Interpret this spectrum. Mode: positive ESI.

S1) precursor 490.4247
490.425 <100> [C31H56NO3+ (precursor)] 473.330 <10> 473.293 <10> 455.347 <6> 429.370 <28> [C29H49O2+ (C2H7NO lost)] 417.261 <6> 417.239 <4> 312.372 <5> 165.090 <77> [C10H13O2+] 100.115 <14>
ID: The ion is C31H56NO3+. Likely class: Prenol lipids. This scan alone may not settle the call. Retention time: 323 s.

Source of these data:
Source: Mus musculus
Treatment: high-fat diet plus streptozotocin
Time: 16 weeks of age
Material: dorsal root ganglia
Strain: C57BL/6
Dataset: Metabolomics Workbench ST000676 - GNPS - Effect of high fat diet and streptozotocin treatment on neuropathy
